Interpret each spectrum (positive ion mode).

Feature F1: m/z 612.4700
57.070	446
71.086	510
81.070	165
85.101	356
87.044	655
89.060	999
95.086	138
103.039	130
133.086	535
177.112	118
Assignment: Ion C31H66NO10+, likely [M+NH4]+ of C31H62O10; structure open. Eluted at 296 s.
Peak formulas, by exact mass: 57.070 = C4H9+; 71.086 = C5H11+; 81.070 = C6H9+; 85.101 = C6H13+; 87.044 = C4H7O2+; 89.060 = C4H9O2+; 95.086 = C7H11+; 103.039 = C4H7O3+; 133.086 = C6H13O3+; 177.112 = C8H17O4+
Candidates for C31H62O10 [M+NH4]+, with the chance of each: CCCCCCCCCCCCCOCCOCCOCCOCCOCCOCCOCCOCCC(=O)OC 0.42; CCCCCCCCCCCCCOCCOCCOCCOCCOCCOCCOCCOCCOC(C)=O 0.04; CCCCCCCCCCCCOCCOCCOCCOCCOCCOCCOCCOCCC(=O)OCC 0.03; not listed 0.51

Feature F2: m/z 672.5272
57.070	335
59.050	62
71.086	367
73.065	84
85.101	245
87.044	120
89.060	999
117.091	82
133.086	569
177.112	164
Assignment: [M+NH4]+ of C34H70O11; a weak lead is CCCCCCCCCCCCCCOCCOCCOCCOCCOCCOCCOCCOCCOCCOCCO or something close to it. Likely class: Organooxygen compounds. Eluted at 297 s.
Peak formulas, by exact mass: 57.070 = C4H9+; 59.050 = C3H7O+; 71.086 = C5H11+; 73.065 = C4H9O+; 85.101 = C6H13+; 87.044 = C4H7O2+; 89.060 = C4H9O2+; 117.091 = C6H13O2+; 133.086 = C6H13O3+; 177.112 = C8H17O4+
Candidates for C34H70O11 [M+NH4]+, with the chance of each: CCCCCCCCCCCCCCOCCOCCOCCOCCOCCOCCOCCOCCOCCOCCO 0.59; not listed 0.41

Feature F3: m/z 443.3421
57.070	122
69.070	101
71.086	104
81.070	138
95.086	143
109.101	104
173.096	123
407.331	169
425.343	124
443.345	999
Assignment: Low-mass fragments fit 109.101 C8H13+, 95.086 C7H11+, 81.070 C6H9+, 71.086 C5H11+, 69.070 C5H9+, 57.070 C4H9+. No formula scored well. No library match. Eluted at 297 s.

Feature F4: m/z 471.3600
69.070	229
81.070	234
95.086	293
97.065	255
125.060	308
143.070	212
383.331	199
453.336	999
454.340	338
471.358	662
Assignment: Low-mass fragments fit 95.086 C7H11+, 81.070 C6H9+, 69.070 C5H9+. No formula scored well. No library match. Eluted at 297 s.

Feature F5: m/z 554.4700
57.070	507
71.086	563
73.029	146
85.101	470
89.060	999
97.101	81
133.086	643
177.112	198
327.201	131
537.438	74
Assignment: Low-mass fragments fit 97.101 C7H13+, 89.060 C4H9O2+, 85.101 C6H13+, 73.029 C3H5O2+, 71.086 C5H11+, 57.070 C4H9+. Often a marker: 89.060 (polyethylene glycol unit); isomers are possible. No formula scored well. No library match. Eluted at 298 s.

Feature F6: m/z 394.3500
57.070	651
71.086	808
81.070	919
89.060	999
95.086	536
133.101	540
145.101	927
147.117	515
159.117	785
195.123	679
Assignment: Ion C21H48NO5+, likely [M+NH4]+ of C21H44O5; structure open. Likely class: Organooxygen compounds. This scan alone may not settle the call. Eluted at 298 s.
Peak formulas, by exact mass: 57.070 = C4H9+; 71.086 = C5H11+; 81.070 = C6H9+; 95.086 = C7H11+; 133.101 = C10H13+; 145.101 = C11H13+; 147.117 = C11H15+; 159.117 = C12H15+; 195.123 = C8H19O5+
Candidates for C21H44O5 [M+NH4]+, with the chance of each: 2-[2-[2-(2-tridecoxyethoxy)ethoxy]ethoxy]ethanol, CCCCCCCCCCCCCOCCOCCOCCOCCO 0.24; not listed 0.76

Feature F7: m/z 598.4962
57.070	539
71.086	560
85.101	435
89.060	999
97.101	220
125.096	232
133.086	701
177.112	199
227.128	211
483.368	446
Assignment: Low-mass fragments fit 97.101 C7H13+, 89.060 C4H9O2+, 85.101 C6H13+, 71.086 C5H11+, 57.070 C4H9+. Often a marker: 89.060 (polyethylene glycol unit); isomers are possible. No formula scored well. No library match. Eluted at 298 s.

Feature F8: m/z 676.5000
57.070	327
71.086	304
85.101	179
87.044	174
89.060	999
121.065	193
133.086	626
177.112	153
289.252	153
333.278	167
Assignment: [M+NH4]+ of C36H66O10; a weak lead is CCCCCCCCCCCCc1ccc(OCCOCCOCCOCCOCCOCCOCCOCCOCCO)cc1 or something close to it. Likely class: Phenol ethers. Eluted at 298 s.
Peak formulas, by exact mass: 57.070 = C4H9+; 71.086 = C5H11+; 85.101 = C6H13+; 87.044 = C4H7O2+; 121.065 = C8H9O+; 289.252 = C20H33O+; 333.278 = C22H37O2+
Candidates for C36H66O10 [M+NH4]+, with the chance of each: CCCCCCCCCCCCc1ccc(OCCOCCOCCOCCOCCOCCOCCOCCOCCO)cc1 0.31; not listed 0.69

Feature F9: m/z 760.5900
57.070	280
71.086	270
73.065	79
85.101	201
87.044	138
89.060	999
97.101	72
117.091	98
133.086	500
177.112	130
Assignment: Tentative composition C42H83NO8P+. Another ion of the same compound would help confirm this. Eluted at 299 s.
Peak formulas, by exact mass: 57.070 = C4H9+; 71.086 = C5H11+; 73.065 = C4H9O+; 85.101 = C6H13+; 87.044 = C4H7O2+; 97.101 = C7H13+; 117.091 = C6H13O2+

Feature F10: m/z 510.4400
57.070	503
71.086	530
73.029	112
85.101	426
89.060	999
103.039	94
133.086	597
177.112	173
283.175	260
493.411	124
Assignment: [M+NH4]+ of C27H56O7; a weak lead is CCCCCCCCCCCCCCCOCCOCCOCCOCCOCCOCCO or something close to it. Likely class: Organooxygen compounds. This scan alone may not settle the call. Eluted at 299 s.
Peak formulas, by exact mass: 57.070 = C4H9+; 71.086 = C5H11+; 73.029 = C3H5O2+; 85.101 = C6H13+; 103.039 = C4H7O3+; 283.175 = C12H27O7+; 493.411 = C27H57O7+
Candidates for C27H56O7 [M+NH4]+, with the chance of each: CCCCCCCCCCCCCCCOCCOCCOCCOCCOCCOCCO 0.29; CCCCCCCCCCCCOCCOCCOCCOCCOCCOCCOC(C)C 0.04; not listed 0.67

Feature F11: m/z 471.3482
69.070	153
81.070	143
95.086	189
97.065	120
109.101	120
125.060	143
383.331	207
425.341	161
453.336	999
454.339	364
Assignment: Ion C30H47O4+, likely [M+H]+ of C30H46O4; structure open. Likely class: Prenol lipids. This scan alone may not settle the call. Eluted at 299 s.
Peak formulas, by exact mass: 69.070 = C5H9+; 81.070 = C6H9+; 95.086 = C7H11+; 97.065 = C6H9O+; 109.101 = C8H13+; 125.060 = C7H9O2+; 383.331 = C27H43O+; 425.341 = C29H45O2+; 453.336 = C30H45O3+

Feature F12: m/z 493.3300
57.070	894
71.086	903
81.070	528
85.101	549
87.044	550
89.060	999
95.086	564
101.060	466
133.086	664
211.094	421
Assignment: Low-mass fragments fit 95.086 C7H11+, 89.060 C4H9O2+, 87.044 C4H7O2+, 85.101 C6H13+, 81.070 C6H9+, 71.086 C5H11+, 57.070 C4H9+. Often a marker: 89.060 (polyethylene glycol unit); isomers are possible. No formula scored well. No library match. Eluted at 300 s.

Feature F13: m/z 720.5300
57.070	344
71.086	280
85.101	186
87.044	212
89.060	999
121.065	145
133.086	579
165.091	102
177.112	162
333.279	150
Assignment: Tentative composition C38H74NO11+. Another ion of the same compound would help confirm this. Eluted at 300 s.
Peak formulas, by exact mass: 57.070 = C4H9+; 71.086 = C5H11+; 85.101 = C6H13+; 87.044 = C4H7O2+; 121.065 = C8H9O+; 165.091 = C10H13O2+; 333.279 = C22H37O2+

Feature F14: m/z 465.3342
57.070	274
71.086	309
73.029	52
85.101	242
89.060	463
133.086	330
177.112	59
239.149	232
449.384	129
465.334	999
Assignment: Tentative composition C29H46NaO3+. Another ion of the same compound would help confirm this. Eluted at 300 s.
Peak formulas, by exact mass: 57.070 = C4H9+; 71.086 = C5H11+; 73.029 = C3H5O2+; 85.101 = C6H13+; 465.334 = precursor

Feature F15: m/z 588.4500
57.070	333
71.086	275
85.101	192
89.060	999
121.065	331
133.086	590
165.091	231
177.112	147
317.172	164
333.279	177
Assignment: [M+NH4]+ of C32H58O8; a weak lead is CCCCCCCCCCCCc1ccc(OCCOCCOCCOCCOCCOCCOCCO)cc1 or something close to it. Eluted at 301 s.
Peak formulas, by exact mass: 57.070 = C4H9+; 71.086 = C5H11+; 85.101 = C6H13+; 121.065 = C8H9O+; 165.091 = C10H13O2+
Candidates for C32H58O8 [M+NH4]+, with the chance of each: CCCCCCCCCCCCc1ccc(OCCOCCOCCOCCOCCOCCOCCO)cc1 0.09; CCCCCCCCCCC(C)c1ccc(OCCOCCOCCOCCOCCOCCOCCO)cc1 (in silico) 0.03; not listed 0.88

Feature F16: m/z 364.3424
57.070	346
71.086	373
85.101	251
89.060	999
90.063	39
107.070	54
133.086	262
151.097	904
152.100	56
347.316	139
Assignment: [M+NH4]+ of C20H42O4; a weak lead is 2-[2-(2-tetradecoxyethoxy)ethoxy]ethanol, CCCCCCCCCCCCCCOCCOCCOCCO or something close to it. Eluted at 301 s.
Peak formulas, by exact mass: 57.070 = C4H9+; 71.086 = C5H11+; 85.101 = C6H13+; 107.070 = C4H11O3+; 151.097 = C6H15O4+; 347.316 = C20H43O4+
Candidates for C20H42O4 [M+NH4]+, with the chance of each: 2-[2-(2-tetradecoxyethoxy)ethoxy]ethanol, CCCCCCCCCCCCCCOCCOCCOCCO 0.70; not listed 0.30

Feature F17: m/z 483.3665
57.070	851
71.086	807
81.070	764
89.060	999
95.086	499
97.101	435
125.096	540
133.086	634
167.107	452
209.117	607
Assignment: Low-mass fragments fit 97.101 C7H13+, 95.086 C7H11+, 89.060 C4H9O2+, 81.070 C6H9+, 71.086 C5H11+, 57.070 C4H9+. Often a marker: 89.060 (polyethylene glycol unit); isomers are possible. Candidate ion formulas, none certain: C28H51O6+ (100% of fragment height). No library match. Eluted at 301 s.

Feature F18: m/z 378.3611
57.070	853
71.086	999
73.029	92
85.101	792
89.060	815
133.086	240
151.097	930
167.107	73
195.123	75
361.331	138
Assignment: Low-mass fragments fit 89.060 C4H9O2+, 85.101 C6H13+, 73.029 C3H5O2+, 71.086 C5H11+, 57.070 C4H9+. Often a marker: 89.060 (polyethylene glycol unit); isomers are possible. No formula scored well. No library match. Eluted at 301 s.

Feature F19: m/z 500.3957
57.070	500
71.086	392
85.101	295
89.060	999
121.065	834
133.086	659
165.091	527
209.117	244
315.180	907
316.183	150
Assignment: [M+NH4]+ of C28H50O6; a weak lead is CCCCCCCCCCCCc1ccc(OCCOCCOCCOCCOCCO)cc1 or something close to it. Likely class: Benzene and substituted derivatives. Eluted at 302 s.
Peak formulas, by exact mass: 57.070 = C4H9+; 71.086 = C5H11+; 85.101 = C6H13+; 121.065 = C8H9O+; 165.091 = C10H13O2+; 209.117 = C12H17O3+; 315.180 = C16H27O6+
Candidates for C28H50O6 [M+NH4]+, with the chance of each: CCCCCCCCCCCCc1ccc(OCCOCCOCCOCCOCCO)cc1 0.17; CCCCCCCCCC(C)(C)c1ccc(OCCOCCOCCOCCOCCO)cc1 (in silico) 0.05; not listed 0.78

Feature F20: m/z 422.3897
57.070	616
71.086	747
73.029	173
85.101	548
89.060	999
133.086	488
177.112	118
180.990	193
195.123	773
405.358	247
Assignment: Low-mass fragments fit 89.060 C4H9O2+, 85.101 C6H13+, 73.029 C3H5O2+, 71.086 C5H11+, 57.070 C4H9+. Often a marker: 89.060 (polyethylene glycol unit); isomers are possible. No formula scored well. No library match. Eluted at 302 s.

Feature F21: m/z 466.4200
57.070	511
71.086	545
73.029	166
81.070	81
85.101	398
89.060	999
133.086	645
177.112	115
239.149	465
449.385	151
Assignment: Low-mass fragments fit 89.060 C4H9O2+, 85.101 C6H13+, 81.070 C6H9+, 73.029 C3H5O2+, 71.086 C5H11+, 57.070 C4H9+. Often a marker: 89.060 (polyethylene glycol unit); isomers are possible. No formula scored well. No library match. Eluted at 303 s.

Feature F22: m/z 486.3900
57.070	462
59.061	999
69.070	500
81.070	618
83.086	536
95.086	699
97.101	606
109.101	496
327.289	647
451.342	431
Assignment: Low-mass fragments fit 109.101 C8H13+, 97.101 C7H13+, 95.086 C7H11+, 83.086 C6H11+, 81.070 C6H9+, 69.070 C5H9+, 59.061 C2H7N2+, 57.070 C4H9+. Candidate ion formulas, none certain: C26H52N3O5+ (100% of fragment height). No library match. Eluted at 303 s.

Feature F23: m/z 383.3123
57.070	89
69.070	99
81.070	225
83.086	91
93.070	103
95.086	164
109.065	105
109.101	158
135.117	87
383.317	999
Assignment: Ion C23H43O4+, likely [M+H]+ of C23H42O4; structure open. Eluted at 303 s.
Peak formulas, by exact mass: 57.070 = C4H9+; 69.070 = C5H9+; 81.070 = C6H9+; 83.086 = C6H11+; 93.070 = C7H9+; 95.086 = C7H11+; 109.065 = C7H9O+; 109.101 = C8H13+; 135.117 = C10H15+; 383.317 = precursor

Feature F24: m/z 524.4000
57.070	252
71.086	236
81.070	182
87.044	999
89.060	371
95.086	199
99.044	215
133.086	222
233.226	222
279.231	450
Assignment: Low-mass fragments fit 95.086 C7H11+, 89.060 C4H9O2+, 87.044 C4H7O2+, 81.070 C6H9+, 71.086 C5H11+, 57.070 C4H9+. Often a marker: 89.060 (polyethylene glycol unit); isomers are possible. No formula scored well. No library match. Eluted at 304 s.

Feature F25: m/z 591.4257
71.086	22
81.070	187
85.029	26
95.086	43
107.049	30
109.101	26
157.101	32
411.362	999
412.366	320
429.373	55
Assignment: [M+H]+ of C35H58O7; a weak lead is CCC(CCC(C)C1CCC2C3C(=O)C=C4CC(OC5OC(CO)C(O)C(O)C5O)CCC4(C)C3CCC12C)C(C)C or something close to it. Likely class: Steroids and steroid derivatives. Eluted at 304 s.
Peak formulas, by exact mass: 81.070 = C6H9+; 95.086 = C7H11+; 411.362 = C29H47O+; 429.373 = C29H49O2+
Candidates for C35H58O7 [M+H]+, with the chance of each: CCC(CCC(C)C1CCC2C3C(=O)C=C4CC(OC5OC(CO)C(O)C(O)C5O)CCC4(C)C3CCC12C)C(C)C 0.67; not listed 0.33

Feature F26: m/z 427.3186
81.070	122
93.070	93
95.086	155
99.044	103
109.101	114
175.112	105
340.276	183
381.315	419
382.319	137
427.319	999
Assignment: Ion C28H43O3+, likely [M+H]+ of C28H42O3; structure open. This scan alone may not settle the call. Eluted at 304 s.
Peak formulas, by exact mass: 81.070 = C6H9+; 93.070 = C7H9+; 95.086 = C7H11+; 99.044 = C5H7O2+; 109.101 = C8H13+; 175.112 = C12H15O+; 340.276 = C24H36O+•; 381.315 = C27H41O+; 427.319 = precursor
Candidates for C28H42O3 [M+H]+, with the chance of each: CC1(C)CCCC2(C)C1CCC1(C)C3CCC4(C)CCC(C(=O)O)CC4C3=CC(=O)C12 0.25; not listed 0.75

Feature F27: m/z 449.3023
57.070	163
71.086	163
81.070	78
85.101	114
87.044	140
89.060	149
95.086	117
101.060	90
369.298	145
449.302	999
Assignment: Ion C28H42NaO3+, likely [M+Na]+ of C28H42O3; structure open. This scan alone may not settle the call. Eluted at 304 s.
Peak formulas, by exact mass: 57.070 = C4H9+; 71.086 = C5H11+; 81.070 = C6H9+; 85.101 = C6H13+; 87.044 = C4H7O2+; 95.086 = C7H11+; 101.060 = C5H9O2+; 449.302 = precursor

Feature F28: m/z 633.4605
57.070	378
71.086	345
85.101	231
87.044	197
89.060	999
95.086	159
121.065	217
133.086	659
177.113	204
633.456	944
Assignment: Low-mass fragments fit 95.086 C7H11+, 89.060 C4H9O2+, 87.044 C4H7O2+, 85.101 C6H13+, 71.086 C5H11+, 57.070 C4H9+. Often a marker: 89.060 (polyethylene glycol unit); isomers are possible. Candidate ion formulas, none certain: C34H65O10+ (97% of fragment height). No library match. Eluted at 305 s.

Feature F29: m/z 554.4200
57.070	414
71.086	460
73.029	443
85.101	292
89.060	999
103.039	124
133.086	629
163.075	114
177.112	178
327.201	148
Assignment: Low-mass fragments fit 103.039 C4H7O3+, 89.060 C4H9O2+, 85.101 C6H13+, 73.029 C3H5O2+, 71.086 C5H11+, 57.070 C4H9+. Often a marker: 89.060 (polyethylene glycol unit); isomers are possible. No formula scored well. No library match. Eluted at 305 s.

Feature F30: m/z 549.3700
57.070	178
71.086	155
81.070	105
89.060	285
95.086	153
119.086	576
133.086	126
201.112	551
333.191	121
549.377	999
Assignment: Low-mass fragments fit 119.086 C9H11+, 95.086 C7H11+, 89.060 C4H9O2+, 81.070 C6H9+, 71.086 C5H11+, 57.070 C4H9+. Often a marker: 89.060 (polyethylene glycol unit); isomers are possible. No formula scored well. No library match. Eluted at 305 s.

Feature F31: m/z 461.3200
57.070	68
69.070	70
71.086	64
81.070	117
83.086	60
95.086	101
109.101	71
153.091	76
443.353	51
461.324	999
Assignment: Low-mass fragments fit 109.101 C8H13+, 95.086 C7H11+, 83.086 C6H11+, 81.070 C6H9+, 71.086 C5H11+, 69.070 C5H9+, 57.070 C4H9+. No formula scored well. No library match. Eluted at 305 s.

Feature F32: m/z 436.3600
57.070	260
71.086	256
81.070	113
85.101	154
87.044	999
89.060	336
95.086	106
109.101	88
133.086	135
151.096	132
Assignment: Tentative composition C23H50NO6+. This scan alone may not settle the call. Eluted at 305 s.
Peak formulas, by exact mass: 57.070 = C4H9+; 71.086 = C5H11+; 81.070 = C6H9+; 85.101 = C6H13+; 87.044 = C4H7O2+; 95.086 = C7H11+; 109.101 = C8H13+; 151.096 = C6H15O4+
Candidates for C23H46O6 [M+NH4]+, with the chance of each: 2-[2-[2-(2-tridecoxyethoxy)ethoxy]ethoxy]ethyl acetate, CCCCCCCCCCCCCOCCOCCOCCOCCOC(C)=O 0.26; not listed 0.74

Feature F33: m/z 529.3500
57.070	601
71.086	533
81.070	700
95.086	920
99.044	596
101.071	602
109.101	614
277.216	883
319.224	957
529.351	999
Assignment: Tentative composition C30H50NaO6+. This scan alone may not settle the call. Eluted at 306 s.
Peak formulas, by exact mass: 57.070 = C4H9+; 71.086 = C5H11+; 81.070 = C6H9+; 95.086 = C7H11+; 99.044 = C5H7O2+; 109.101 = C8H13+; 277.216 = C18H29O2+; 319.224 = C18H32NaO3+; 529.351 = precursor

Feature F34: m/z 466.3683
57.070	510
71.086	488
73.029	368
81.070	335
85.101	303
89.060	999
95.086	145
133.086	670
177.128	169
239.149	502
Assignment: Low-mass fragments fit 95.086 C7H11+, 89.060 C4H9O2+, 85.101 C6H13+, 81.070 C6H9+, 73.029 C3H5O2+, 71.086 C5H11+, 57.070 C4H9+. Often a marker: 89.060 (polyethylene glycol unit); isomers are possible. No formula scored well. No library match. Eluted at 306 s.

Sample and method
Organism: Homo sapiens
Instrument: Q Exactive
This injection: extract: ethanol-water (9:1); time: day 8; method: C18 reverse phase, positive ESI, Q Exactive; material: arm skin swab
Keywords: SEED, untargeted metabolomics, fecal
MassIVE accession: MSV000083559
